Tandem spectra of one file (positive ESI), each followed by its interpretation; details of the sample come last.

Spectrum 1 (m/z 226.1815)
strong (>30%): 98.061 [C5H8NO+]
medium (5-30%): 69.036 70.067 [C4H8N+] 81.071 [C6H9+] 87.046 [C4H7O2+] 99.065 105.035 [C7H5O+] 105.071 [C8H9+] 107.087 [C8H11+] 116.071 [C5H10NO2+] 117.072 [C9H9+] 119.085 [C9H11+] 121.030 123.082 [C8H11O+] 140.145 [C9H18N+ (C4H6O2 lost)] 149.097 [C10H13O+ (C3H11NO lost)] 151.113 [C10H15O+ (C3H9NO lost)] 165.055 226.180 [precursor]
weak (<5%): 99.047 150.985 215.023
ID: Likely formula C13H23NO2 ([M+H]+, ion C13H24NO2+). (p = 0.75). Retention time: 3.2 min.
Ranked candidates for C13H23NO2 [M+H]+: CC(C)(C)C1=CCN(CCCC(=O)O)CC1 (in silico), p=11%; something else, p=89%

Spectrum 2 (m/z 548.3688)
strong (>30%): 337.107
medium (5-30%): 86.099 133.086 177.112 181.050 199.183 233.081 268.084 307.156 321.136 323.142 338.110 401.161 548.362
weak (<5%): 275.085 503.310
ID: Best ion formula, uncertain: C24H54NO12+. A better scan would help confirm this. Some main peaks are unassigned, so the spectrum may be mixed. Retention time: 3.2 min.

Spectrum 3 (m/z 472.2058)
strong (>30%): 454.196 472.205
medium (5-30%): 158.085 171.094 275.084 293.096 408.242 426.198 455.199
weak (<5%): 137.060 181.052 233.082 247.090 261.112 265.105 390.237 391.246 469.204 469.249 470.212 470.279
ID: Candidate ion formulas, none certain: C27H35ClNO2S+ (84% of fragment height). Mass differences fit H2O to 454.196, CH2O2 to 426.198. Retention time: 3.2 min.

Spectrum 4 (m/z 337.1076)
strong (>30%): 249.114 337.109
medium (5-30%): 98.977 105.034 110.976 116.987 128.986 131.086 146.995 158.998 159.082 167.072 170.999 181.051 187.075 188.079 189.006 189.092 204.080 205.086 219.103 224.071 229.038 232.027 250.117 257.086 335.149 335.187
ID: Likely calcium adduct ion: CaC11H23NO8+. (p = 0.63). Retention time: 3.3 min.

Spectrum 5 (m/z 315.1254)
strong (>30%): 105.035 [C7H5O+] 149.061 [C9H9O2+]
medium (5-30%): 150.064 225.092 [C15H13O2+ (C3H6O3 lost)]
ID: Tentatively Diethylene glycol dibenzoate, O=C(OCCOCCOC(=O)c1ccccc1)c1ccccc1 (C18H18O5, [M+H]+). (p = 0.54). Retention time: 3.3 min.
Ranked candidates for C18H18O5 [M+H]+: Diethylene glycol dibenzoate, O=C(OCCOCCOC(=O)c1ccccc1)c1ccccc1, p=54%; something else, p=46%

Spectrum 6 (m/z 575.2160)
strong (>30%): 575.216 [precursor]
medium (5-30%): 249.114 [C14H17O4+] 337.107 365.138
weak (<5%): 167.070 [C9H11O3+] 173.060 [C11H9O2+] 181.051 [C9H9O4+] 233.081 250.116 251.118 261.112 263.124 [C13H20NaO4+] 265.143 307.154 338.110 348.132 363.136 366.148 367.141 417.160 440.170 443.172 477.149 495.157 496.163 506.183 560.194 561.196 [C26H34NaO12+ (CH2 lost)]
ID: Likely Lyoniside, COc1cc(C2c3c(cc(OC)c(O)c3OC)CC(CO)C2COC2OCC(O)C(O)C2O)cc(OC)c1O or a close isomer (C27H36O12, [M+Na]+). (p = 0.85). Retention time: 3.3 min.
Ranked candidates for C27H36O12 [M+Na]+: Lyoniside, COc1cc(C2c3c(cc(OC)c(O)c3OC)CC(CO)C2COC2OCC(O)C(O)C2O)cc(OC)c1O, p=41%; something else, p=59%

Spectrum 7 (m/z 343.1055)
strong (>30%): 105.034 [C7H5O+] 163.076 [C10H11O2+] 181.051 [C9H9O4+]
medium (5-30%): 140.046 153.056 [C8H9O3+] 164.079 182.054 225.111 [C12H17O4+] 341.196
weak (<5%): 130.125 155.070 [C8H11O3+]
ID: [M+H-H2O]+ of C15H20O10; a weak lead is COc1cc(C(=O)OCC2OC(O)C(O)C(O)C2O)cc(OC)c1O or something close to it. (p = 0.51). Retention time: 3.3 min.
Ranked candidates for C15H20O10 [M+H-H2O]+: COc1cc(C(=O)OCC2OC(O)C(O)C(O)C2O)cc(OC)c1O, p=30%; Benzoic acid + 1O, 2MeO, O-Hex, COc1cc(C(=O)OC2OC(CO)C(O)C(O)C2O)cc(OC)c1O, p=8%; COc1cc(C(=O)OC2C(O)OC(CO)C(O)C2O)cc(OC)c1O, p=5%; COc1cc(C(=O)OC2C(O)C(O)OC(CO)C2O)cc(OC)c1O (in silico), p=4%; something else, p=53%

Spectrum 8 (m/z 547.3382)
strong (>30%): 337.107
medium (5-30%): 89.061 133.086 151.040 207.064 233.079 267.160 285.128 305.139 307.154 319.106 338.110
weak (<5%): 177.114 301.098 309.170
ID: The ion is C24H51O13+. Some main peaks are unassigned, so the spectrum may be mixed. Retention time: 3.3 min.

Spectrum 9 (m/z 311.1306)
strong (>30%): 225.093 [C15H13O2+ (C4H6O2 lost)]
medium (5-30%): 105.035 [C7H5O+] 149.060 [C9H9O2+] 179.086 [C14H11+] 197.097 [C14H13O+] 207.082 [C15H11O+] 210.068 226.096 267.103 [C17H15O3+ (C2H4O lost)]
weak (<5%): 181.051 [C9H9O4+] 182.073 309.168
ID: Best ion formula, uncertain: C19H19O4+. A better scan would help confirm this. (p = 0.65). Retention time: 3.3 min.

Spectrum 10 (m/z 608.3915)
strong (>30%): 89.061 [C4H9O2+] 133.087 [C6H13O3+] 177.113 [C8H17O4+] 267.159 [C15H23O4+]
medium (5-30%): 87.046 [C4H7O2+] 131.071 [C6H11O3+] 134.091 175.097 [C8H15O4+] 221.138 [C10H21O5+] 293.139 [C16H21O5+] 337.107 365.141 591.365 [C26H55O14+ (NH3 lost)] 592.369 608.394
weak (<5%): 265.167 [C12H25O6+] 268.162
ID: Tentatively HO-PEG13-OH, OCCOCCOCCOCCOCCOCCOCCOCCOCCOCCOCCOCCOCCO (C26H54O14, [M+NH4]+). Likely class: Organooxygen compounds. (p = 0.61). Retention time: 3.4 min.
Ranked candidates for C26H54O14 [M+NH4]+: HO-PEG13-OH, OCCOCCOCCOCCOCCOCCOCCOCCOCCOCCOCCOCCOCCO, p=61%; something else, p=39%

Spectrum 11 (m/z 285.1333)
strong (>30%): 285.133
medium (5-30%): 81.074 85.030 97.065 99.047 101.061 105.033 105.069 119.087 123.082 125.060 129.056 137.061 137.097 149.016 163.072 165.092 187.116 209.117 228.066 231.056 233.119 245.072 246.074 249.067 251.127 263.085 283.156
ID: The ion is C12H22NaO6+. Another ion of the same compound would help confirm this. Retention time: 3.4 min.

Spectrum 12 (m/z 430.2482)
strong (>30%): 159.066 [C7H11O4+ from *CCOC(=O)CCC(=O)OC] 216.124 [C10H18NO4+]
medium (5-30%): 99.045 [C5H7O2+] 102.093 [C5H12NO+] 115.040 [C5H7O3+ from *C(=O)CCC(=O)OC] 123.118 [C9H15+] 176.094 217.128 242.139 [C12H20NO4+] 430.248 [precursor]
weak (<5%): 181.049 [C9H9O4+] 319.114
ID: [M+H]+ of C21H35NO8, probably COC(=O)CCC(=O)OCCN1C(C)(C)CC(OC(=O)CCC(=O)OC)CC1(C)C. Likely class: Carboxylic acids and derivatives. (p = 0.78). Retention time: 3.4 min.
Ranked candidates for C21H35NO8 [M+H]+: COC(=O)CCC(=O)OCCN1C(C)(C)CC(OC(=O)CCC(=O)OC)CC1(C)C, p=78%; something else, p=22%

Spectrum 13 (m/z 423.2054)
strong (>30%): 167.072 [C9H11O3+]
medium (5-30%): 161.060 [C10H9O2+] 163.077 [C10H11O2+] 168.075 193.087 [C11H13O3+]
weak (<5%): 131.050 [C9H7O+] 133.066 [C9H9O+] 423.205 [precursor]
ID: Tentatively 5,5'-Dimethoxysecoisolariciresinol, COc1cc(CC(CO)C(CO)Cc2cc(OC)c(O)c(OC)c2)cc(OC)c1O (C22H30O8, [M+H]+). A better scan would help confirm this. (p = 0.52). Retention time: 3.5 min.
Ranked candidates for C22H30O8 [M+H]+: 5,5'-Dimethoxysecoisolariciresinol, COc1cc(CC(CO)C(CO)Cc2cc(OC)c(O)c(OC)c2)cc(OC)c1O, p=52%; COc1cc(CC(O)C(O)CC(O)CCc2cc(OC)c(O)c(OC)c2)ccc1O, p=3%; something else, p=45%

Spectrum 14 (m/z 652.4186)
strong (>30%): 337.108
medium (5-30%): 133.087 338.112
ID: Best ion formula, uncertain: C28H62NO15+. Retention time: 3.5 min.

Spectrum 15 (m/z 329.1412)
strong (>30%): 149.061 [C9H9O2+] 225.056 [C14H9O3+] 241.088 [C15H13O3+ (C4H8O2 lost)]
medium (5-30%): 105.035 [C7H5O+] 116.063 117.070 [C9H9+] 123.045 [C7H7O2+] 141.070 [C11H9+] 151.039 [C8H7O3+] 197.061 [C13H9O2+] 198.068 199.075 [C13H11O2+] 211.076 [C14H11O2+] 213.056 [C13H9O3+] 223.077 [C15H11O2+] 224.081 225.093 [C15H13O2+] 226.059 227.070 [C14H11O3+] 242.091 243.067 [C14H11O4+ (C5H10O lost)] 251.071 [C16H11O3+ (C3H10O2 lost)] 267.104 [C17H15O3+ (C2H6O2 lost)] 268.107 269.085 293.120 [C19H17O3+ (2 H2O lost)] 311.130 [C19H19O4+ (H2O lost)] 329.140 [precursor]
ID: Likely formula C19H20O5 ([M+H]+, ion C19H21O5+). A better scan would help confirm this. (p = 0.83). Retention time: 3.5 min.
Ranked candidates for C19H20O5 [M+H]+: O=C1CCc2ccc(O)c(c2)-c2cc(ccc2O)CC(O)C(O)C1, p=9%; Casuarinondiol, O=C1CCC(O)Cc2ccc(O)c(c2)-c2cc(ccc2O)CC1O, p=6%; O=C1CCc2ccc(O)c(c2)-c2cc(ccc2O)CC(O)CC1O, p=5%; something else, p=80%

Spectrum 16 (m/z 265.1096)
strong (>30%): 117.071 [C9H9+] 145.066 [C10H9O+] 155.061 173.060 [C11H9O2+ (C3H8O3 lost)] 190.063 217.087 [C13H13O3+ (CH4O2 lost)]
medium (5-30%): 115.055 [C9H7+] 125.058 128.065 146.070 147.083 149.095 [C10H13O+] 156.058 160.053 174.065 175.041 [C10H7O3+ (C4H10O2 lost)] 191.068 202.064 205.087 [C12H13O3+ (C2H4O2 lost)] 209.120 [C12H17O3+ (C2O2 lost)] 218.089 227.061 245.073 247.184 263.080
weak (<5%): 171.037 175.077 [C11H11O2+ (C3H6O3 lost)] 203.072 [C12H11O3+ (C2H6O2 lost)]
ID: Best ion formula, uncertain: C14H17O5+. A better scan would help confirm this. (p = 0.78). Retention time: 3.5 min.

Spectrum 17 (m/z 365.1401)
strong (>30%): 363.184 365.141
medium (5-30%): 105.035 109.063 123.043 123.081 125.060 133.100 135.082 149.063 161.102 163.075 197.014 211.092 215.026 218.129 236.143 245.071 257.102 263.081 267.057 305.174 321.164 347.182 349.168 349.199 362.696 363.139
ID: Best ion formula, uncertain: C20H22NaO5+. A better scan would help confirm this. Retention time: 3.5 min.

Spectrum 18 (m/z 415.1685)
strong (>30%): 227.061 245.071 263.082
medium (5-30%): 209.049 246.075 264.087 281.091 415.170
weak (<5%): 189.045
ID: Best ion formula, uncertain: C30H23O2+. Possibly formed in the source. Some main peaks are unassigned, so the spectrum may be mixed. Retention time: 3.5 min.

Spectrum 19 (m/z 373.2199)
strong (>30%): 89.061 [C4H9O2+] 133.088 [C6H13O3+] 149.060 [C9H9O2+] 177.114 [C8H17O4+]
medium (5-30%): 80.057 109.101 [C8H13+] 123.116 [C9H15+] 125.060 [C7H9O2+] 135.117 [C10H15+] 137.060 [C8H9O2+] 144.077 149.097 [C10H13O+] 153.052 153.089 [C9H13O2+] 161.062 [C10H9O2+] 173.039 197.012 211.079 239.072 240.084 245.077 247.937 253.086 283.102 285.121 311.092 313.111 325.073
ID: Likely formula C19H32O7 ([M+H]+, ion C19H33O7+). Likely class: Fatty Acyls. A better scan would help confirm this. (p = 0.81). Retention time: 3.6 min.

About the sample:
Organism: Homo sapiens
Instrument: maXis
Preparation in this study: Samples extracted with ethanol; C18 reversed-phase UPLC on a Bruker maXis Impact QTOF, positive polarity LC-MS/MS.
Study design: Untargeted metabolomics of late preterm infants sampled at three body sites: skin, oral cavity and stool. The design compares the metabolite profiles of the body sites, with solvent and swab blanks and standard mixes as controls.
Run details: clinical group: healthy late preterm infant; method: C18 RP-UPLC maXis Impact positive mode; material: oral cavity swab
Tags: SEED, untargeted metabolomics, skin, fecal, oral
